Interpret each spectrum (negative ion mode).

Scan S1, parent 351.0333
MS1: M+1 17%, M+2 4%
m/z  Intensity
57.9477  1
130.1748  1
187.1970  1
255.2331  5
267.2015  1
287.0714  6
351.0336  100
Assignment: Best ion formula, uncertain: C19H11O5S-. This scan alone may not settle the call. tR 5.0 min.

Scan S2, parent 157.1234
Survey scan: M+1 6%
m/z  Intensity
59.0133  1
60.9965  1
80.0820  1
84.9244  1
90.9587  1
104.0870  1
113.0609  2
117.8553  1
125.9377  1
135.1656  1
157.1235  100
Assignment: Likely formula C9H18O2 ([M-H]-, ion C9H17O2-). tR 5.1 min.

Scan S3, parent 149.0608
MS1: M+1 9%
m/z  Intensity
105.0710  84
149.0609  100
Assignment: Likely formula C9H10O2 ([M-H]-, ion C9H9O2-). (p = 0.90). tR 5.5 min.
Structure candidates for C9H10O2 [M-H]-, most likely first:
  2,4-dimethylbenzoic acid, Cc1ccc(C(=O)O)c(C)c1: 12%
  Hydratropic acid, CC(C(=O)O)c1ccccc1: 9%
  3,4-Dimethylbenzoic acid, Cc1ccc(C(=O)O)cc1C: 5%
  2,5-dimethylbenzoic acid, Cc1ccc(C)c(C(=O)O)c1: 4%
  other: 70%
Annotated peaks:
  105.0710 C8H9- (CO2 lost)
  149.0609 C9H9O2- (precursor)

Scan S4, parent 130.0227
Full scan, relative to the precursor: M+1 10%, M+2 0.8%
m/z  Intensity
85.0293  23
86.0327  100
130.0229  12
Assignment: Composition C5H5O4-; not identified further. The selected precursor is its M+1 isotope peak. tR 5.6 min.

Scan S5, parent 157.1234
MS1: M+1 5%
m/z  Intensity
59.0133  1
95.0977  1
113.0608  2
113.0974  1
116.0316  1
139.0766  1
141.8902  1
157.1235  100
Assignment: Likely formula C9H18O2 ([M-H]-, ion C9H17O2-). (p = 0.86). tR 5.6 min.
Structure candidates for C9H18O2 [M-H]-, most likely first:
  3,5,5-trimethyl-hexanoic acid, CC(CC(=O)O)CC(C)(C)C: 31%
  3-methyl-2-propan-2-ylpentanoic acid, CCC(C)C(C(=O)O)C(C)C: 6%
  other: 63%
Annotated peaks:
  59.0133 C2H3O2- (C7H14 lost)
  113.0608 C6H9O2- (C3H8 lost)
  113.0974 C7H13O- (C2H4O lost)
  157.1235 C9H17O2- (precursor)

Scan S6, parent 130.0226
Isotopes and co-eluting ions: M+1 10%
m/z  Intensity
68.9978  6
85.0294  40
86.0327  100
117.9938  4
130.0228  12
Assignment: Composition C5H5O4-; not identified further. The selected precursor is its M+1 isotope peak. tR 5.7 min.

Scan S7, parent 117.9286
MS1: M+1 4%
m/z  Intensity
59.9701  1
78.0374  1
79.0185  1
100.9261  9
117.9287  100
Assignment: Likely inorganic or metal-containing ion. (p = 0.65). tR 6.0 min.

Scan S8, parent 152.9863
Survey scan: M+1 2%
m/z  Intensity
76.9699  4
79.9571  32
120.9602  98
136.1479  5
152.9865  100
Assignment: [M-H]- of C3H6O5S; best candidate, uncertain: 2-methoxy-2-oxoethanesulfonic acid, COC(=O)CS(=O)(=O)O. Likely class: Organic sulfonic acids and derivatives. (p = 0.53). tR 6.1 min.
Structure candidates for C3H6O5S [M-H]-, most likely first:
  2-methoxy-2-oxoethanesulfonic acid, COC(=O)CS(=O)(=O)O: 53%
  other: 47%
Annotated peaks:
  76.9699 CHO2S- (C2H4O3 lost)
  120.9602 C2HO4S- (CH4O lost)
  152.9865 C3H5O5S- (precursor)

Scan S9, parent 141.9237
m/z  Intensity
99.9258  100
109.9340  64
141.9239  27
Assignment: Likely inorganic or metal-containing ion. (p = 0.65). tR 6.2 min.

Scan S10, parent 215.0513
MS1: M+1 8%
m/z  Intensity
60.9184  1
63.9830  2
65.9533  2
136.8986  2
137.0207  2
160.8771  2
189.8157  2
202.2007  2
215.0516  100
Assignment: Likely inorganic or metal-containing ion. This scan alone may not settle the call. (p = 0.78). tR 6.2 min.

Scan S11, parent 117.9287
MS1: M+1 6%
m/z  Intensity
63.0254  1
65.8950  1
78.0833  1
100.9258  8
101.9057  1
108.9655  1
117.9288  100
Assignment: Likely inorganic or metal-containing ion. (p = 0.65). tR 6.2 min.

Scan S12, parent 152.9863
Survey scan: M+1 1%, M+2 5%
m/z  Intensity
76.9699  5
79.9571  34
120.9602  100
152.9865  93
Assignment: [M-H]- of C3H6O5S; best candidate, uncertain: 2-methoxy-2-oxoethanesulfonic acid, COC(=O)CS(=O)(=O)O. (p = 0.54). tR 6.3 min.
Structure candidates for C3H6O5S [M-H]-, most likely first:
  2-methoxy-2-oxoethanesulfonic acid, COC(=O)CS(=O)(=O)O: 54%
  other: 46%
Annotated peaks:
  76.9699 CHO2S- (C2H4O3 lost)
  120.9602 C2HO4S- (CH4O lost)
  152.9865 C3H5O5S- (precursor)

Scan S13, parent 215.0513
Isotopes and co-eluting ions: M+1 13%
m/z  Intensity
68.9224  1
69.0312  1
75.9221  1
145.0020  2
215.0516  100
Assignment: Likely inorganic or metal-containing ion. This scan alone may not settle the call. (p = 0.78). tR 6.5 min.

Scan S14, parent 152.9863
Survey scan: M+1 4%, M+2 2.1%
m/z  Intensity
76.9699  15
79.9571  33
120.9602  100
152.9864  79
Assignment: [M-H]- of C3H6O5S; best candidate, uncertain: 2-methoxy-2-oxoethanesulfonic acid, COC(=O)CS(=O)(=O)O. Likely class: Organic sulfonic acids and derivatives. (p = 0.54). tR 6.6 min.
Structure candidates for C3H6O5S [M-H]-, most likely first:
  2-methoxy-2-oxoethanesulfonic acid, COC(=O)CS(=O)(=O)O: 54%
  other: 46%
Annotated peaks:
  76.9699 CHO2S- (C2H4O3 lost)
  120.9602 C2HO4S- (CH4O lost)
  152.9864 C3H5O5S- (precursor)

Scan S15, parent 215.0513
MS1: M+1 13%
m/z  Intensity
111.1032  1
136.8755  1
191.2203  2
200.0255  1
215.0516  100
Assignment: Likely inorganic or metal-containing ion. This scan alone may not settle the call. (p = 0.78). tR 6.6 min.

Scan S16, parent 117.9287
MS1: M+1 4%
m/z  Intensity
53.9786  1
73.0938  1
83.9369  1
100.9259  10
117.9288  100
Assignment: Likely inorganic or metal-containing ion. (p = 0.65). tR 6.6 min.

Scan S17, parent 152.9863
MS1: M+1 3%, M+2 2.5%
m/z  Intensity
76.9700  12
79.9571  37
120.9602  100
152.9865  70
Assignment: [M-H]- of C3H6O5S; best candidate, uncertain: 2-methoxy-2-oxoethanesulfonic acid, COC(=O)CS(=O)(=O)O. Likely class: Organic sulfonic acids and derivatives. (p = 0.54). tR 6.7 min.
Structure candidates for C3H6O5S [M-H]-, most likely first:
  2-methoxy-2-oxoethanesulfonic acid, COC(=O)CS(=O)(=O)O: 54%
  other: 46%
Annotated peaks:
  76.9700 CHO2S- (C2H4O3 lost)
  120.9602 C2HO4S- (CH4O lost)
  152.9865 C3H5O5S- (precursor)

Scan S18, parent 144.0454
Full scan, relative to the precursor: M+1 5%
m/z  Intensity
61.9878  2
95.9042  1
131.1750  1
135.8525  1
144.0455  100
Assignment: Best ion formula, uncertain: C9H6NO-. tR 6.7 min.

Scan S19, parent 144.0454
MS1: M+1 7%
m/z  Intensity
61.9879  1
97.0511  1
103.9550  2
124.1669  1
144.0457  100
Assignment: Best ion formula, uncertain: C9H6NO-. tR 6.8 min.

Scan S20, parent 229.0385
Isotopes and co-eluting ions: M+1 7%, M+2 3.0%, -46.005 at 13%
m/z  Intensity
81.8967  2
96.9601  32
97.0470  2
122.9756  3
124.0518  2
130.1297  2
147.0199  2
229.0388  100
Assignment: Best ion formula, uncertain: C6H13O7S-. (p = 0.77). tR 6.9 min.
Annotated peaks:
  96.9601 HO4S-
  122.9756 C2H3O4S-
  229.0388 C6H13O7S- (precursor)

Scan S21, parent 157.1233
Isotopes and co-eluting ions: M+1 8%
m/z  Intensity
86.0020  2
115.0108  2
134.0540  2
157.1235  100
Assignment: Composition C9H17O2-; not identified further. tR 7.0 min.

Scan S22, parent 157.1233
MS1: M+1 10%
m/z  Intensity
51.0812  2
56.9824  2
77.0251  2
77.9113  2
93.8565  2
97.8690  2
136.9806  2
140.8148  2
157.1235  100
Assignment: Best ion formula, uncertain: C9H17O2-. This scan alone may not settle the call. tR 7.1 min.

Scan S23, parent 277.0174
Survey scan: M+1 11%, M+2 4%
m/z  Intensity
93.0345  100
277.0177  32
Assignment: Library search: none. Formula candidates: C13H9O5S- 0.83. If right, neutral C13H10O5S, [M-H]-. Low-mass fragments fit 93.0345 C6H5O-. tR 7.1 min.

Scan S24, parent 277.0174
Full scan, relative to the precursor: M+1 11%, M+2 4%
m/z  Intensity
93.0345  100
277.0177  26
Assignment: Likely formula C13H10O5S ([M-H]-, ion C13H9O5S-). (p = 0.78). tR 7.5 min.
Structure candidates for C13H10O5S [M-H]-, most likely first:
  2-phenoxycarbonylbenzenesulfonic acid, O=C(Oc1ccccc1)c1ccccc1S(=O)(=O)O: 28%
  4-phenoxycarbonylbenzenesulfonic acid, O=C(Oc1ccccc1)c1ccc(S(=O)(=O)O)cc1: 8%
  other: 64%
Annotated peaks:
  93.0345 C6H5O-
  277.0177 C13H9O5S- (precursor)

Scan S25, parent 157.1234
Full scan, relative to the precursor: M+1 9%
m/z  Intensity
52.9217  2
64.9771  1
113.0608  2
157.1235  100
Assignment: Likely formula C9H18O2 ([M-H]-, ion C9H17O2-). tR 7.6 min.

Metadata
Organism or sample type: Mus musculus
Acquired on: Thermo Exactive Plus Orbitrap
Treatment: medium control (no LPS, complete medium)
Time: 9 h
Method: HILIC, negative mode
Material: bone marrow-derived macrophages
Genotype: wild type
Run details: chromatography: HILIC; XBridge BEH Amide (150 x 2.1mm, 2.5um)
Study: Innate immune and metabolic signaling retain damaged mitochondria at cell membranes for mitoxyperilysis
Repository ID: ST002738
